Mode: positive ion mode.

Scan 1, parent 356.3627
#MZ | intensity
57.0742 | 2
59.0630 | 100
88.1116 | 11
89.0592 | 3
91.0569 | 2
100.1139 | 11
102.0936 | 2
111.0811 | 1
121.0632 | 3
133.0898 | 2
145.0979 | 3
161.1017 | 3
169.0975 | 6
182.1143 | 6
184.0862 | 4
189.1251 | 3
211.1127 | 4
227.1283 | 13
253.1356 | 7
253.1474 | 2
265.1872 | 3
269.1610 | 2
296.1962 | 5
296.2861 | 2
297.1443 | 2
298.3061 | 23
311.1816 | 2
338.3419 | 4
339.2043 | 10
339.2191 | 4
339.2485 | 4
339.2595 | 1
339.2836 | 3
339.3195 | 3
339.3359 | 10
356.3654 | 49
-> Precursor loses NH3 to 339.3359. By mass alone: 88.1116 C5H14N+. No confident formula. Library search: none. tR 3.6 min.

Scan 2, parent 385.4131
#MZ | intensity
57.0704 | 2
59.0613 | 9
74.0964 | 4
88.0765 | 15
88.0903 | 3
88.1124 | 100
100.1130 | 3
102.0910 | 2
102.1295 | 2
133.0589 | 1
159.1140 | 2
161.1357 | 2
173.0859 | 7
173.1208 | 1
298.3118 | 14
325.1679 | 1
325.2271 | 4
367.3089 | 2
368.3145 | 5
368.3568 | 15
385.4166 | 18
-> By mass alone: 88.1124 C5H14N+, 88.0765 C4H10NO+, 59.0613 C2H7N2+. Formula candidates: C24H53N2O+ 0.19. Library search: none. tR 3.6 min.

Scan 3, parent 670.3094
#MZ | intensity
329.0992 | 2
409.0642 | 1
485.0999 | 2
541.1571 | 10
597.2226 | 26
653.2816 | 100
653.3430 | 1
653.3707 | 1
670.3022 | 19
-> Precursor loses NH3 to 653.2816. Formula candidates: C36H45N3NaO8+ 0.20. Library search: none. tR 3.6 min.

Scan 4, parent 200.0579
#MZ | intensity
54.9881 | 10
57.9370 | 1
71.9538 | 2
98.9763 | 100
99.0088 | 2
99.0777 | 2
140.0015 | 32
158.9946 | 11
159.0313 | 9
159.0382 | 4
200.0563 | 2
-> Reads as calcium adduct ion (CaC7H14NO3+). (p = 0.58). tR 3.7 min.

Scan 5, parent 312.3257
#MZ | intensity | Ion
57.0755 | 1 | 
74.0629 | 1 | 
74.0969 | 1 | C4H12N+
85.1011 | 1 | C6H13+
88.1122 | 2 | C5H14N+
102.0921 | 2 | C5H12NO+
107.0823 | 1 | 
127.0923 | 1 | 
154.0832 | 2 | 
156.1090 | 1 | 
157.1308 | 1 | 
158.1506 | 1 | 
165.0980 | 3 | 
183.1042 | 3 | 
185.1277 | 2 | 
187.1168 | 2 | 
211.1088 | 3 | 
211.1379 | 2 | 
211.1765 | 1 | 
217.1893 | 1 | 
239.1320 | 1 | 
242.2461 | 1 | 
256.2640 | 18 | C16H34NO+ (loss of C4H8)
270.1503 | 2 | 
295.1705 | 2 | 
295.1862 | 2 | 
295.1998 | 2 | 
295.2231 | 2 | 
312.3257 | 100 | precursor
-> Ion C20H42NO+, likely [M+H]+ of C20H41NO; structure open. (p = 0.76). tR 3.7 min.
Possible structures for C20H41NO [M+H]+ (probability): 0.10 Palmitamide, N-isobutyl-, CCCCCCCCCCCCCCCC(=O)NCC(C)C; 0.09 N-butylhexadecanamide, CCCCCCCCCCCCCCCC(=O)NCCCC; 0.81 none of these

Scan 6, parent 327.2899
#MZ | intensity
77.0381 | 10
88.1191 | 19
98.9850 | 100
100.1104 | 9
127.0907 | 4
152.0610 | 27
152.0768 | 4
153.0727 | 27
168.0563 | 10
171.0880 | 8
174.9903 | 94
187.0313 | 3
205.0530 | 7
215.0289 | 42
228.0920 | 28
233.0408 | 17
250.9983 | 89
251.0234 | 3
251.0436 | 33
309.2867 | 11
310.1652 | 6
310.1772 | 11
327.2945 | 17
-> Best ion formula, uncertain: C20H39O3+. This ion alone may not settle the call. tR 3.7 min.

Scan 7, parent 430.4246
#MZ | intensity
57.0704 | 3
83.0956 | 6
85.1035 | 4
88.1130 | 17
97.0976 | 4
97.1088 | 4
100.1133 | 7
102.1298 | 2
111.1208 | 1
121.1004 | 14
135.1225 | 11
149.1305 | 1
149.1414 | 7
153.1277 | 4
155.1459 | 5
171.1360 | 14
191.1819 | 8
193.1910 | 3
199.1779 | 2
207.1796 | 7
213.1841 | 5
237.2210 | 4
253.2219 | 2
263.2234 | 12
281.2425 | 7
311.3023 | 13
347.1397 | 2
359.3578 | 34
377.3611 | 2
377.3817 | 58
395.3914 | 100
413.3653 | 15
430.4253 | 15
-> The ion is C26H56NO3+. A better scan would help confirm this. tR 3.7 min.

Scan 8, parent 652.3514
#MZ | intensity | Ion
219.1755 | 3 | 
271.2054 | 2 | 
335.1812 | 1 | 
467.1430 | 3 | 
523.2003 | 11 | C26H37O7P2+ (loss of C8H19N)
579.2629 | 17 | C30H45O7P2+ (loss of C4H11N)
635.3251 | 100 | C34H53O7P2+ (loss of NH3)
-> Best ion formula, uncertain: C34H56NO7P2+. (p = 0.57). tR 3.7 min.

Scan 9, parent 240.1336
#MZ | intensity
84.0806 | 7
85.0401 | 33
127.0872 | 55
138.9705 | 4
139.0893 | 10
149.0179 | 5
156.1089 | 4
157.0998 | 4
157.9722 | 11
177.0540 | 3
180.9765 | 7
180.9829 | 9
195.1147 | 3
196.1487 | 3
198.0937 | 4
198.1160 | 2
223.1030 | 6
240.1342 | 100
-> By mass alone: 127.0872 C6H11N2O+, 85.0401 C3H5N2O+, 84.0806 C5H10N+. Formula candidates: C11H18N3O3+ 0.10. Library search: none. tR 3.7 min.

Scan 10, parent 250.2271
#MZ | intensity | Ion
67.0345 | 2 | 
83.0658 | 4 | 
84.0792 | 1 | 
88.1168 | 1 | 
100.1130 | 4 | C6H14N+ (loss of C9H14N2)
107.0601 | 4 | C6H7N2+ (loss of C9H21N)
108.0879 | 1 | 
123.0821 | 6 | 
124.0863 | 37 | C6H10N3+ (loss of C9H18)
125.1080 | 9 | C7H13N2+ (loss of C8H15N)
149.0649 | 1 | 
149.0778 | 2 | 
150.1058 | 1 | 
166.1339 | 58 | C9H16N3+ (loss of C6H12)
167.1152 | 1 | 
167.1545 | 9 | C10H19N2+ (loss of C5H9N)
187.1322 | 3 | 
191.1151 | 5 | 
191.1482 | 1 | 
208.1055 | 3 | 
208.1406 | 5 | 
208.1800 | 50 | C12H22N3+ (loss of C3H6)
250.2278 | 100 | precursor
-> Ion C15H28N3+, likely [M+H]+ of C15H27N3; structure open. (p = 0.86). tR 3.7 min.

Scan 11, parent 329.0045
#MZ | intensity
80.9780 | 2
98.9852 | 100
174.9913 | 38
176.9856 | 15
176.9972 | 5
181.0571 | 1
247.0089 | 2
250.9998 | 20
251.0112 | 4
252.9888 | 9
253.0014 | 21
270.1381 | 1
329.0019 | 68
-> Formula candidates: C6H11N4O8P2+ 0.09. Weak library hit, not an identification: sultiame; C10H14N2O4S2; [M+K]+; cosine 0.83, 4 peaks. tR 3.8 min.

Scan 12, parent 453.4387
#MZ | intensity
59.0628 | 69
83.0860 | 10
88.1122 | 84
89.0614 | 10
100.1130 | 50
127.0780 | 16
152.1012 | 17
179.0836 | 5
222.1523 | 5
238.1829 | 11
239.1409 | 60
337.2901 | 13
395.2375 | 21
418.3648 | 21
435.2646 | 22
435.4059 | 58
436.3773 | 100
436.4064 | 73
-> Best ion formula, uncertain: C28H57N2O2+. This ion alone may not settle the call. tR 3.8 min.

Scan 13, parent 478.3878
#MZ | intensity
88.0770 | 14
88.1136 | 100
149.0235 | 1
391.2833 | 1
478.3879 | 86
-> Best ion formula, uncertain: C29H52NO4+. A better scan would help confirm this. Some main peaks are unassigned, so the spectrum may be mixed. tR 3.8 min.

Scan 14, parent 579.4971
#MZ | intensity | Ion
81.0687 | 2 | 
100.1127 | 3 | 
123.1153 | 1 | 
147.1141 | 1 | 
223.0505 | 1 | 
263.2400 | 1 | 
265.2187 | 2 | 
279.2380 | 2 | 
293.1122 | 1 | 
293.2473 | 3 | C19H33O2+
300.2116 | 1 | 
302.2208 | 3 | 
305.2572 | 1 | 
391.3510 | 1 | 
401.3436 | 4 | 
403.3530 | 4 | 
407.4023 | 1 | 
417.3757 | 4 | C28H49O2+ (loss of C8H18O3)
419.3790 | 2 | 
421.3720 | 5 | 
433.3776 | 2 | 
435.3794 | 2 | 
451.3693 | 1 | 
467.1429 | 2 | 
512.2071 | 2 | 
519.2169 | 2 | 
523.2141 | 3 | 
525.4557 | 3 | 
525.4792 | 3 | 
543.4744 | 9 | 
544.4638 | 1 | 
544.4805 | 1 | 
561.4891 | 56 | C36H65O4+ (loss of H2O)
562.4763 | 3 | 
562.4974 | 2 | 
579.5001 | 100 | precursor
-> Ion C36H67O5+, likely [M+H]+ of C36H66O5; structure open. A better scan would help confirm this. (p = 0.72). tR 3.8 min.

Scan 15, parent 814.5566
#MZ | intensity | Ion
184.0739 | 14 | C5H15NO4P+
644.4326 | 2 | C34H63NO8P+ (loss of C10H18O2)
778.5413 | 7 | C44H77NO8P+ (loss of 2 H2O)
796.5493 | 22 | C44H79NO9P+ (loss of H2O)
811.9468 | 1 | 
814.5560 | 100 | precursor
-> Best ion formula, uncertain: C44H81NO10P+. Class: Glycerophospholipids. (p = 0.83). tR 3.8 min.

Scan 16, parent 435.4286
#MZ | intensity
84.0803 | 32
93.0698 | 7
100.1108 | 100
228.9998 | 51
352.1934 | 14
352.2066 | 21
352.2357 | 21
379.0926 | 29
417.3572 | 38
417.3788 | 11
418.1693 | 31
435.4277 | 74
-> Best ion formula, uncertain: C28H55N2O+. A better scan would help confirm this. tR 3.8 min.

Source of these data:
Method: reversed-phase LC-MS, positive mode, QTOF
Run type: pooled QC
Dataset: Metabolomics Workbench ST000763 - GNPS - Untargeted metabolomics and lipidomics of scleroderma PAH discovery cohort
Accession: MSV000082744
